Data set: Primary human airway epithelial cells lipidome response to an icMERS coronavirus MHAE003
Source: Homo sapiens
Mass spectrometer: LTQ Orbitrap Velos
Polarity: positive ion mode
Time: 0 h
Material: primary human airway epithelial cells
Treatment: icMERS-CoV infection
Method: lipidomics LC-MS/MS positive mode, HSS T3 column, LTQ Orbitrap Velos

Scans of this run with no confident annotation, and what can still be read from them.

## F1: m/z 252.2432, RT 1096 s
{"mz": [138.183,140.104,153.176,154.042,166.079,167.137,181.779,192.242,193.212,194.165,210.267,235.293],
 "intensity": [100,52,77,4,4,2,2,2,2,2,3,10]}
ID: Ion formula C15H30N3+; adduct and structure open. A better scan would help confirm this. Much of the strong signal is not assigned to this ion.

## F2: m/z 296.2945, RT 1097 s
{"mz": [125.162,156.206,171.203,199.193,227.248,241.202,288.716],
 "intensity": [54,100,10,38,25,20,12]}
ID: Ion formula probably C19H38NO+. A better scan would help confirm this. Much of the strong signal is not assigned to this ion.

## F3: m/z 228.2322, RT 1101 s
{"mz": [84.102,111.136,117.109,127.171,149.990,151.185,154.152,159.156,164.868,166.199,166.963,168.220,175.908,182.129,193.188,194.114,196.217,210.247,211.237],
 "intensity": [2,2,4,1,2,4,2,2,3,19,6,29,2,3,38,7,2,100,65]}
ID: Ion formula probably C14H30NO+. A better scan would help confirm this. Much of the strong signal is not assigned to this ion.

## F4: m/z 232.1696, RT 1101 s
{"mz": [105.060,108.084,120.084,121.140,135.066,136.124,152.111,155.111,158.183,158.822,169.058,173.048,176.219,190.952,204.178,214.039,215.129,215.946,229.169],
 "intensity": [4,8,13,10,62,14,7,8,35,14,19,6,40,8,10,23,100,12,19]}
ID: Ion formula probably C15H22NO+. Much of the strong signal is not assigned to this ion.

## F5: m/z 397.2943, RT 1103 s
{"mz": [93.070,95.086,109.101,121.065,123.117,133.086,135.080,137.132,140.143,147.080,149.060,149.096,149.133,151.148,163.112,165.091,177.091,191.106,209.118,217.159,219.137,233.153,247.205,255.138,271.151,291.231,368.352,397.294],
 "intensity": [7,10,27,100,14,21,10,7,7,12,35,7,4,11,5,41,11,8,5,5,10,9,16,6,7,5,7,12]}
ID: [M+H]+ of C23H40O5; a weak lead is nonoxynol 4, CCCCCCCCCc1ccc(OCCOCCOCCOCCO)cc1 or something close to it.
Annotated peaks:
  93.070 = C7H9+
  95.086 = C7H11+
  109.101 = C8H13+
  121.065 = C8H9O+
  123.117 = C9H15+
  135.080 = C9H11O+
  137.132 = C10H17+
  147.080 = C10H11O+
  149.060 = C9H9O2+
  149.096 = C10H13O+
  149.133 = C11H17+
  151.148 = C11H19+
  163.112 = C11H15O+
  165.091 = C10H13O2+
  177.091 = C11H13O2+
  191.106 = C12H15O2+
  209.118 = C12H17O3+ (loss of C11H24O2)
  217.159 = C15H21O+ (loss of C8H20O4)
  247.205 = C17H27O+ (loss of C6H14O4)
  291.231 = C19H31O2+ (loss of C4H10O3)
  397.294 = precursor
Possible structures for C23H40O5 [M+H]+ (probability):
  nonoxynol 4, CCCCCCCCCc1ccc(OCCOCCOCCOCCO)cc1, p=8%
  CCCCCCC(C)(C)c1ccc(OCCOCCOCCOCCO)cc1, p=6%
  none of these, p=86%

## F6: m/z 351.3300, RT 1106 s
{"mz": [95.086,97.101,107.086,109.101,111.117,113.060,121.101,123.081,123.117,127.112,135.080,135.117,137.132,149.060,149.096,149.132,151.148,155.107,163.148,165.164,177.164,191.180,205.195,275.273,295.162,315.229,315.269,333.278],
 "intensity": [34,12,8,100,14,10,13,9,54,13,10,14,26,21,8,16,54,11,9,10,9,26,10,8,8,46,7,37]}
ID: Fragments with one fitting formula: 151.148 C11H19+, 149.132 C11H17+, 137.132 C10H17+, 135.117 C10H15+, 123.117 C9H15+, 121.101 C9H13+, 111.117 C8H15+, 109.101 C8H13+, 107.086 C8H11+, 97.101 C7H13+, 95.086 C7H11+.

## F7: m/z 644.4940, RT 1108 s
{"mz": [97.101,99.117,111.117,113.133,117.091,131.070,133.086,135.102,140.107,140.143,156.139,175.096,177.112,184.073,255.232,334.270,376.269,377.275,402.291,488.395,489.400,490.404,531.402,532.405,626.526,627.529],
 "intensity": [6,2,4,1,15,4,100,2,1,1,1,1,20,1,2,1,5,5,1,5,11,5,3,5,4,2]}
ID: [M+NH4]+ of C32H66O11; a weak lead is CCCCCCCCCCCCOCCOCCOCCOCCOCCOCCOCCOCCOCCOCCO or something close to it. Likely class: Organooxygen compounds.
Annotated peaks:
  97.101 = C7H13+
  111.117 = C8H15+
  117.091 = C6H13O2+
  133.086 = C6H13O3+
  177.112 = C8H17O4+
Possible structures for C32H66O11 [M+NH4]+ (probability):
  CCCCCCCCCCCCOCCOCCOCCOCCOCCOCCOCCOCCOCCOCCO, p=67%
  none of these, p=33%

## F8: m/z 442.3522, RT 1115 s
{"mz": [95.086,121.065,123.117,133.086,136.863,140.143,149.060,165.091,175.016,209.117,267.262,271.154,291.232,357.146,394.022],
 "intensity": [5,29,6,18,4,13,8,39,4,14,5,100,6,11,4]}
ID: C25H48NO5+; most likely C25H44O5 as [M+NH4]+. No structure assigned.
Annotated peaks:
  95.086 = C7H11+
  121.065 = C8H9O+
  123.117 = C9H15+
  149.060 = C9H9O2+
  165.091 = C10H13O2+
  209.117 = C12H17O3+
  271.154 = C14H23O5+ (loss of C11H25N)

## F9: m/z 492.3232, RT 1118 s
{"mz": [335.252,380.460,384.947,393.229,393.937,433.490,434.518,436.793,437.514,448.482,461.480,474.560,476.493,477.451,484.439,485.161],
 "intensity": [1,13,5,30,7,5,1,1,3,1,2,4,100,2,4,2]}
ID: Ion formula probably C28H47NO4P+. A better scan would help confirm this. Much of the strong signal is not assigned to this ion.

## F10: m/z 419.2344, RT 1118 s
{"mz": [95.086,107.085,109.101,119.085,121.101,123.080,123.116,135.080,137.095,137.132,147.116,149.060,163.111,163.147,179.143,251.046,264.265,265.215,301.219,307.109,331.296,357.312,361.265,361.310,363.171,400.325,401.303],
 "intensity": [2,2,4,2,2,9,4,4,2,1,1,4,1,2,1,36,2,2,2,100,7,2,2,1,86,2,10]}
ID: Ion formula probably C24H36O4P+. May be an in-source fragment.
Annotated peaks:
  123.080 = C8H11O+
  135.080 = C9H11O+
  251.046 = C12H12O4P+ (loss of C12H24)
  307.109 = C16H20O4P+ (loss of C8H16)
  363.171 = C20H28O4P+ (loss of C4H8)

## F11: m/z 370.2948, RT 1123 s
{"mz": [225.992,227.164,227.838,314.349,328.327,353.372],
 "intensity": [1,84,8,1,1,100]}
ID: Ion formula probably C21H40NO4+. Much of the strong signal is not assigned to this ion.

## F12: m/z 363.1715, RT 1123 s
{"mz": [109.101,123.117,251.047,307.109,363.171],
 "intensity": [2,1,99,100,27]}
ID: C20H28O4P+; most likely C20H27O4P as [M+H]+. No structure assigned.
Annotated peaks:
  251.047 = C12H12O4P+ (loss of C8H16)
  307.109 = C16H20O4P+ (loss of C4H8)
  363.171 = precursor
Possible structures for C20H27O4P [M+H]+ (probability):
  bis(4-tert-butylphenyl) hydrogen phosphate, CC(C)(C)c1ccc(OP(=O)(O)Oc2ccc(C(C)(C)C)cc2)cc1, p=28%
  bis(2-tert-butylphenyl) hydrogen phosphate, CC(C)(C)c1ccccc1OP(=O)(O)Oc1ccccc1C(C)(C)C, p=8%
  none of these, p=64%

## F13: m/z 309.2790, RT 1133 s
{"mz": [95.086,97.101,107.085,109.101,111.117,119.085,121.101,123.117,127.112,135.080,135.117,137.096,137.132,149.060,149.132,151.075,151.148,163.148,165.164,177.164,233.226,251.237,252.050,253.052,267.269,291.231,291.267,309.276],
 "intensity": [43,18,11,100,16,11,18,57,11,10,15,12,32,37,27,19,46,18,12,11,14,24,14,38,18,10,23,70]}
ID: Precursor loses H2O to 291.267, C2H2O to 267.269. Ranked ion formulas (unconfirmed): C20H37O2+ (90% of fragment height). Assuming C20H37O2+: assigned ions: 291.267 C20H35O+, 267.269 C18H35O+, 251.237 C17H31O+, 233.226 C17H29+, 177.164 C13H21+, 165.164 C12H21+, 163.148 C12H19+, 151.148 C11H19+, 149.132 C11H17+, 137.132 C10H17+, 137.096 C9H13O+, 135.117 C10H15+, 135.080 C9H11O+, 127.112 C8H15O+, 123.117 C9H15+, 121.101 C9H13+, 119.085 C9H11+, 111.117 C8H15+, 109.101 C8H13+, 107.085 C8H11+, 97.101 C7H13+, 95.086 C7H11+. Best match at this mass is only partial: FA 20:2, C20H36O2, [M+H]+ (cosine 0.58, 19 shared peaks). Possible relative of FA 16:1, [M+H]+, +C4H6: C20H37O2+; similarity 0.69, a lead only.

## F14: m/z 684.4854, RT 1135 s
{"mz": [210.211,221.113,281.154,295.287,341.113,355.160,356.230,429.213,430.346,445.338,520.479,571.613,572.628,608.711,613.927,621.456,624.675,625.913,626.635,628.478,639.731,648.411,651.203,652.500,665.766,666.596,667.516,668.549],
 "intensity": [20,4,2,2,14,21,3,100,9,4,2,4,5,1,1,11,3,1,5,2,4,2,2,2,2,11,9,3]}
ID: Reads as siloxane background ion. A better scan would help confirm this.

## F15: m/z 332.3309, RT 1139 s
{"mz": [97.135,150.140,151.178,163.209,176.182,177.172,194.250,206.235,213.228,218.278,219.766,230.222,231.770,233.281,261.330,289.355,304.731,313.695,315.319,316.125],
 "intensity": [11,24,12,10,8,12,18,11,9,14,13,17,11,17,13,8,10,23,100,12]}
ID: Ion formula C23H42N+; adduct and structure open. A better scan would help confirm this. Much of the strong signal is not assigned to this ion.

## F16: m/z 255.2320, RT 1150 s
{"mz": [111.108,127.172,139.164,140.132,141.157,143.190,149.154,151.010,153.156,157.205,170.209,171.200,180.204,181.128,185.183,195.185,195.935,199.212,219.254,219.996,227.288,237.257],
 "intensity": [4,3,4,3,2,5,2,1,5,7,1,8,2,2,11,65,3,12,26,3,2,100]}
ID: Ion formula probably C16H31O2+. A better scan would help confirm this. Much of the strong signal is not assigned to this ion.

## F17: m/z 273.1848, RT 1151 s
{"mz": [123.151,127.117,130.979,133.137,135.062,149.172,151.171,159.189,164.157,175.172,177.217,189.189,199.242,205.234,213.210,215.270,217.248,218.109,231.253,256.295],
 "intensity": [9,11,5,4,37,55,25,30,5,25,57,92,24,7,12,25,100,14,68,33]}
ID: Ion formula C18H25O2+; adduct and structure open. A better scan would help confirm this. Much of the strong signal is not assigned to this ion.

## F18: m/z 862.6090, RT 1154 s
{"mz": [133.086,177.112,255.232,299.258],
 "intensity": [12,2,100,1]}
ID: [M+NH4]+ of C42H84O16; a weak lead is CCCCCCCCCCCCCC(=O)OCCOCCOCCOCCOCCOCCOCCOCCOCCOCCOCCOCCOCCOCCO or something close to it.
Annotated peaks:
  133.086 = C6H13O3+
  255.232 = C16H31O2+
Possible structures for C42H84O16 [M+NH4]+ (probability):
  CCCCCCCCCCCCCC(=O)OCCOCCOCCOCCOCCOCCOCCOCCOCCOCCOCCOCCOCCOCCO, p=52%
  none of these, p=48%

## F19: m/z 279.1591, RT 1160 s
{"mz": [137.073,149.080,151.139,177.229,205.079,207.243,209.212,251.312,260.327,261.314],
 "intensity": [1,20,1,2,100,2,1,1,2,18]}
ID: Ion formula C16H23O4+; adduct and structure open. A better scan would help confirm this. Much of the strong signal is not assigned to this ion.
